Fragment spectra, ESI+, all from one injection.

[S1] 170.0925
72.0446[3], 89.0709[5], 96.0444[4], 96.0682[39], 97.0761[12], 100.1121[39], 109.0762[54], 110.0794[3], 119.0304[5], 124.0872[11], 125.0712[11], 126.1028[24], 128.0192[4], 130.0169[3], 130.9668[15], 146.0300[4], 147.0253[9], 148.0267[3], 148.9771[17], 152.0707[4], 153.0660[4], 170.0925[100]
Tentatively 1-Methyl-L-histidine, Cn1cnc(CC(N)C(=O)O)c1 or a related isomer (C7H11N3O2, [M+H]+). (p = 0.51). Eluted at 0.2 min.
Peaks:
  72.0446 = C3H6NO+ loss of C4H6N2O
  89.0709 = C3H9N2O+ loss of C4H3NO
  96.0444 = C5H6NO+ loss of C2H6N2O
  97.0761 = C5H9N2+ loss of C2H3NO2
  109.0762 = C6H9N2+ loss of CH3NO2
  124.0872 = C6H10N3+ loss of CH2O2
  125.0712 = C6H9N2O+ loss of CH3NO
  126.1028 = C6H12N3+ loss of CO2
  153.0660 = C7H9N2O2+ loss of NH3
  170.0925 = C7H12N3O2+ (precursor)
Possible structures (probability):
  1-Methyl-L-histidine, Cn1cnc(CC(N)C(=O)O)c1 as [M+H]+ (0.47)
  3-methylhistidine, C[n+]1c[nH]cc1CC(N)C(=O)O as [M+H]+ (0.41)
  none of these (0.12)

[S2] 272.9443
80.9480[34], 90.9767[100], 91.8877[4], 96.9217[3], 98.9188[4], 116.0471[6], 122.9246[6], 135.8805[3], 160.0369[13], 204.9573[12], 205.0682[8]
Likely inorganic or metal-containing ion. (p = 0.80). Eluted at 0.2 min.

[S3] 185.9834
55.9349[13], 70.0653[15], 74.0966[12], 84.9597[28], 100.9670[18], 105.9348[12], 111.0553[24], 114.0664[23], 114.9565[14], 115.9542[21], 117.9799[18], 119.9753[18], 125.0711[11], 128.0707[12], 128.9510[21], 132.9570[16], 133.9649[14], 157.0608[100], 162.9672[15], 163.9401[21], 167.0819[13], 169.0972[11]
Likely inorganic or metal-containing ion. A better scan would help confirm this. (p = 0.78). Eluted at 0.3 min.

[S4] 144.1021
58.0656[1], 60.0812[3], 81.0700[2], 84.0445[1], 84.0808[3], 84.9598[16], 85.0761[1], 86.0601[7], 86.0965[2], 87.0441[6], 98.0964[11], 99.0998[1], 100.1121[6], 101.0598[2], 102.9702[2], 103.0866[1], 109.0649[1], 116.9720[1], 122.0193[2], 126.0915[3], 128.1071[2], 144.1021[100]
The ion is C7H14NO2+. (p = 1.00). Eluted at 0.3 min.
Peaks:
  58.0656 = C3H8N+ loss of C4H6O2
  60.0812 = C3H10N+ loss of C4H4O2
  81.0700 = C6H9+ loss of CH5NO2
  84.0445 = C4H6NO+ loss of C3H8O
  84.0808 = C5H10N+ loss of C2H4O2
  86.0601 = C4H8NO+ loss of C3H6O
  86.0965 = C5H12N+ loss of C2H2O2
  87.0441 = C4H7O2+ loss of C3H7N
  98.0964 = C6H12N+ loss of CH2O2
  100.1121 = C6H14N+ loss of CO2
  101.0598 = C5H9O2+ loss of C2H5N
  109.0649 = C7H9O+ loss of H2O + NH3
  126.0915 = C7H12NO+ loss of H2O
  144.1021 = C7H14NO2+ (precursor)

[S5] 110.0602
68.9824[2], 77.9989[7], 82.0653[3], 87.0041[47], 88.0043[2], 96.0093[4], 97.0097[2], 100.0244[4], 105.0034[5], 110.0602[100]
The ion is C6H8NO+. A better scan would help confirm this. Eluted at 0.3 min.

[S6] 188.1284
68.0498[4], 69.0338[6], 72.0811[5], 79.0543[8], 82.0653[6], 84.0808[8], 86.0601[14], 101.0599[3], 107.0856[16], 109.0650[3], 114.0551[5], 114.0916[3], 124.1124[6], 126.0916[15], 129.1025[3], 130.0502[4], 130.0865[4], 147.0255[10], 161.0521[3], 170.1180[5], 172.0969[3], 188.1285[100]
C9H18NO3+; most likely C9H17NO3 as [M+H]+. No structure assigned. A better scan would help confirm this. (p = 0.78). Eluted at 0.3 min.
Peaks:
  68.0498 = C4H6N+ loss of C5H12O3
  69.0338 = C4H5O+ loss of C5H13NO2
  72.0811 = C4H10N+ loss of C5H8O3
  79.0543 = C6H7+ loss of C3H11NO3
  82.0653 = C5H8N+ loss of C4H10O3
  84.0808 = C5H10N+ loss of C4H8O3
  86.0601 = C4H8NO+ loss of C5H10O2
  101.0599 = C5H9O2+ loss of C4H9NO
  107.0856 = C8H11+ loss of CH7NO3
  109.0650 = C7H9O+ loss of C2H9NO2
  114.0551 = C5H8NO2+ loss of C4H10O
  114.0916 = C6H12NO+ loss of C3H6O2
  124.1124 = C8H14N+ loss of CH2O2 + H2O
  126.0916 = C7H12NO+ loss of C2H6O2
  130.0502 = C5H8NO3+ loss of C4H10
  130.0865 = C6H12NO2+ loss of C3H6O
  170.1180 = C9H16NO2+ loss of H2O
  172.0969 = C8H14NO3+ loss of CH4
  188.1285 = C9H18NO3+ (precursor)

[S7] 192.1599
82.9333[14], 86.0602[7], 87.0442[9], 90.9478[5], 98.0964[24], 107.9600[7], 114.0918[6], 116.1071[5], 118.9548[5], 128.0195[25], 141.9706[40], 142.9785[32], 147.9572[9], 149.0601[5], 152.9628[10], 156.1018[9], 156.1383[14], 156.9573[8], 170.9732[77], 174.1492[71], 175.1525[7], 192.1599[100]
Best ion formula, uncertain: C9H22NO3+. This spectrum alone may not be enough to confirm it. Eluted at 0.3 min.

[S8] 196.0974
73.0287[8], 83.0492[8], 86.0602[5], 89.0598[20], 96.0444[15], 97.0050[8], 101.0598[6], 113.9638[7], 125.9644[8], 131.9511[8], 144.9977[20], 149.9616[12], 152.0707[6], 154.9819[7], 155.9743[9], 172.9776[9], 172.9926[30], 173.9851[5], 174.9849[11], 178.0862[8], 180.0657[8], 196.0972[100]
The ion is C10H14NO3+. A better scan would help confirm this. Eluted at 0.3 min.

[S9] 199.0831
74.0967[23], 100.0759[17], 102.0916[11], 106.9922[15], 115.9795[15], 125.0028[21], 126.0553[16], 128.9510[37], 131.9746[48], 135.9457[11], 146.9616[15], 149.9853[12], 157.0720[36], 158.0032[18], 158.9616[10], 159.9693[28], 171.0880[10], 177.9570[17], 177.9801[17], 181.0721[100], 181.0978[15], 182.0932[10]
Best ion formula, uncertain: C7H11N4O3+. A better scan would help confirm this. Some main peaks are unassigned, so the spectrum may be mixed. Eluted at 0.3 min.

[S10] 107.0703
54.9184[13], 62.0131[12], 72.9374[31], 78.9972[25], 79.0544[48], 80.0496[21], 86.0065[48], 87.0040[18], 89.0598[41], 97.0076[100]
C4H11O3+; most likely C4H10O3 as [M+H]+. No structure assigned. Some main peaks are unassigned, so the spectrum may be mixed. Eluted at 0.3 min.

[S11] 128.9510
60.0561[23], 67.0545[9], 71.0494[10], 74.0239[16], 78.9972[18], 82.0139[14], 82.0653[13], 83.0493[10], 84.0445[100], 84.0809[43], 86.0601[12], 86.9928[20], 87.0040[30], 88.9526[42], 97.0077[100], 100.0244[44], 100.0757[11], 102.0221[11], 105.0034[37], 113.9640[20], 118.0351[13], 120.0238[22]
Unknown. Eluted at 0.4 min.

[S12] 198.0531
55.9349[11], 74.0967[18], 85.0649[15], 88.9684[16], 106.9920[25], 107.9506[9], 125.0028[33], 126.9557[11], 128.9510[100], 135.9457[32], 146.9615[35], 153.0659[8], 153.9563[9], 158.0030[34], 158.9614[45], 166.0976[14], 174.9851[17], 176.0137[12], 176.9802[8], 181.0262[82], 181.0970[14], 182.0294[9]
Neutral losses: NH3 to 181.0262. By mass alone: 85.0649 C5H9O+, 74.0967 C4H12N+. Eluted at 0.4 min.

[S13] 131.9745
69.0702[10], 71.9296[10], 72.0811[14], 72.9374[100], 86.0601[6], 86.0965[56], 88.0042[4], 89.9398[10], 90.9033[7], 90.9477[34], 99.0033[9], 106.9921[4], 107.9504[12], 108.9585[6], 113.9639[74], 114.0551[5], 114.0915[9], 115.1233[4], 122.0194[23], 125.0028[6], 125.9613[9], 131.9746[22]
Likely iron adduct ion: FeC2H6NO2+. (p = 0.97). Eluted at 0.4 min.

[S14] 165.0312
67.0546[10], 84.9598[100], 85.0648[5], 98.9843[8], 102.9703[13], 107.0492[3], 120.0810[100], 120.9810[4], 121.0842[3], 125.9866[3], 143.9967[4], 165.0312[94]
Neutral losses: H3PO4 to 67.0546. By mass alone: 67.0546 C5H7+. Eluted at 0.5 min.

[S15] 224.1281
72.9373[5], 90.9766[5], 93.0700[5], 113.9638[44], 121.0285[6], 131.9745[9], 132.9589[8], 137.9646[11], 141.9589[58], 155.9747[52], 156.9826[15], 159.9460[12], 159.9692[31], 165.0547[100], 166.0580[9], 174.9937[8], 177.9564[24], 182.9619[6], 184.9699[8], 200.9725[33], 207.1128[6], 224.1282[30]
The ion is C12H18NO3+. A better scan would help confirm this. Some main peaks are unassigned, so the spectrum may be mixed. Eluted at 0.7 min.

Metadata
Organism: Homo sapiens
Acquired on: Q Exactive
Run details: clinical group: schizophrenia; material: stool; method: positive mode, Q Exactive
Study: Schizophrenia and aging study
Keywords: Metabolomics, Stool, LC/MS
